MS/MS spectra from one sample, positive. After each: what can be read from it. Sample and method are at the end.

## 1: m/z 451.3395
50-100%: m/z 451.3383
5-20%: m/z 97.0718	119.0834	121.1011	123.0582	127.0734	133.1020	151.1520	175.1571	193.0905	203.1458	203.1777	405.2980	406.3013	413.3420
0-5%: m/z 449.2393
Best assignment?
Precursor loses C2H6O to 405.2980. Low-mass fragments fit 121.1011 C9H13+. Formula: undetermined. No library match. Elutes at 8.4 min.

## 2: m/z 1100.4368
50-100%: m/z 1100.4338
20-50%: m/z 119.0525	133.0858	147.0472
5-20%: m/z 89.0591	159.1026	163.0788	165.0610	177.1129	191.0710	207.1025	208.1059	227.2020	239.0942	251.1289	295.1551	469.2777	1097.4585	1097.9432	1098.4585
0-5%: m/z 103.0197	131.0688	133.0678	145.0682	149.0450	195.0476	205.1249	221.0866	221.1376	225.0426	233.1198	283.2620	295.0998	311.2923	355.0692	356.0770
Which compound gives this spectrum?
Low-mass fragments fit 159.1026 C8H15O3+, 89.0591 C4H9O2+. Formula: undetermined. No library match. Elutes at 9.9 min.

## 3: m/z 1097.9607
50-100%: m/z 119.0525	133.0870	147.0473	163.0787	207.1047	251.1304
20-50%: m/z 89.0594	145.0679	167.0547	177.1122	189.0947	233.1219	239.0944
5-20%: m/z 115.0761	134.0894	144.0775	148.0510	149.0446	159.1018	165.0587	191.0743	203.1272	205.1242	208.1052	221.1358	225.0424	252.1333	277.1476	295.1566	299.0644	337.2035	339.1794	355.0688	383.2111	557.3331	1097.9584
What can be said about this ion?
Low-mass fragments fit 115.0761 C6H11O2+, 89.0594 C4H9O2+. Formula: undetermined. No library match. Elutes at 9.4 min.

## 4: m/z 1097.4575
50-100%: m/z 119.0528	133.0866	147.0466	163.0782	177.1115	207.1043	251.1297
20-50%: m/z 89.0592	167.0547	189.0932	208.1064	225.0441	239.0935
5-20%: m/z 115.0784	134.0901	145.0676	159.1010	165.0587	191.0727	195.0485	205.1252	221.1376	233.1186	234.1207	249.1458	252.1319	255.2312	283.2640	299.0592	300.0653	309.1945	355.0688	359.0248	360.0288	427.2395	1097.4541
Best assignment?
Low-mass fragments fit 89.0592 C4H9O2+. Formula: undetermined. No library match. Elutes at 9.8 min.

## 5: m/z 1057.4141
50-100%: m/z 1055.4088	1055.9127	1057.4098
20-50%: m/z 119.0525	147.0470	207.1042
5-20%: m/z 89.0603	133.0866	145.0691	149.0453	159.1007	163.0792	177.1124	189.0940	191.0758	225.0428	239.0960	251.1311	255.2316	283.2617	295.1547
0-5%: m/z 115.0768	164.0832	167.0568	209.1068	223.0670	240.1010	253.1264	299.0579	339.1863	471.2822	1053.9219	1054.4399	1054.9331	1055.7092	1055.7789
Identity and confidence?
Low-mass fragments fit 89.0603 C4H9O2+. Formula: undetermined. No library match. Elutes at 9.8 min.

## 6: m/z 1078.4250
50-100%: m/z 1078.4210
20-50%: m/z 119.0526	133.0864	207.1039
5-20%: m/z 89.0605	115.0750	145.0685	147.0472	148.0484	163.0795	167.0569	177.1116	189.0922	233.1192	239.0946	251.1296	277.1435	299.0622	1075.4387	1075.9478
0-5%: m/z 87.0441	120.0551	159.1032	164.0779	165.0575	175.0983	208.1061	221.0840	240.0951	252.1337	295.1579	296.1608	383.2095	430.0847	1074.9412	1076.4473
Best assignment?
Low-mass fragments fit 89.0605 C4H9O2+, 87.0441 C4H7O2+. Formula: undetermined. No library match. Elutes at 9.6 min.

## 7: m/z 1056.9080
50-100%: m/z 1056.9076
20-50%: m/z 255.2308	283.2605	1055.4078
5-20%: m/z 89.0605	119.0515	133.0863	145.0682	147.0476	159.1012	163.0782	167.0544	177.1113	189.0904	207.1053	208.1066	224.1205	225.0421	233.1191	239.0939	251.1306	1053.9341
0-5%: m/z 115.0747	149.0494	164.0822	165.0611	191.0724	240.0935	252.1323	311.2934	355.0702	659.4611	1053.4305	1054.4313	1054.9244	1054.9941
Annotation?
Low-mass fragments fit 89.0605 C4H9O2+. Formula: undetermined. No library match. Elutes at 9.8 min.

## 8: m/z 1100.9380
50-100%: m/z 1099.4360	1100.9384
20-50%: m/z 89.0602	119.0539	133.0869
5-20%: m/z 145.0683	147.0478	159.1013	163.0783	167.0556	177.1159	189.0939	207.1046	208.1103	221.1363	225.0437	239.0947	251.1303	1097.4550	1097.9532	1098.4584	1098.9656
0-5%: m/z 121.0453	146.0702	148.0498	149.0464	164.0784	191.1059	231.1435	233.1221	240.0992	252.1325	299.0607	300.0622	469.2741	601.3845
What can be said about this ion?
Low-mass fragments fit 89.0602 C4H9O2+. Formula: undetermined. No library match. Elutes at 9.9 min.

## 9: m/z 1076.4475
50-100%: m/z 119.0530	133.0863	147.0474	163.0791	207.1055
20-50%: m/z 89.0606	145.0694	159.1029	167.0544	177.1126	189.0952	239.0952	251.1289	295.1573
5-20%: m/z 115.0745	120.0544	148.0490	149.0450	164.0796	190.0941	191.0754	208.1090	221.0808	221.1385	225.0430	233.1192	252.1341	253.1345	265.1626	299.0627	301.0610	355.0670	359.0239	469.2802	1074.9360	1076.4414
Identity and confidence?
Low-mass fragments fit 89.0606 C4H9O2+. Formula: undetermined. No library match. Elutes at 9.5 min.

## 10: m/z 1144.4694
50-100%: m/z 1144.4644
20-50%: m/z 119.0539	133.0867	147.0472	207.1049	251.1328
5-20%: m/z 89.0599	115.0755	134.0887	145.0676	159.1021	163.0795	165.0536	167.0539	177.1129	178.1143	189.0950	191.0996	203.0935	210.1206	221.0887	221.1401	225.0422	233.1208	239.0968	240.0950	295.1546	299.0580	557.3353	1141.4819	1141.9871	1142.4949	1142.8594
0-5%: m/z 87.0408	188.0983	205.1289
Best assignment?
Low-mass fragments fit 159.1021 C8H15O3+, 89.0599 C4H9O2+. Formula: undetermined. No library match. Elutes at 9.9 min.

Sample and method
Sample origin: Homo sapiens
Mass spectrometer: maXis
Clinical group: transplant recipients, chronic illness
Method: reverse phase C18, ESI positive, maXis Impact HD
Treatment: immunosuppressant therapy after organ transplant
Extract: methanol 100%
Time: clinic visit
Material: face skin swab
Side: Left
Project: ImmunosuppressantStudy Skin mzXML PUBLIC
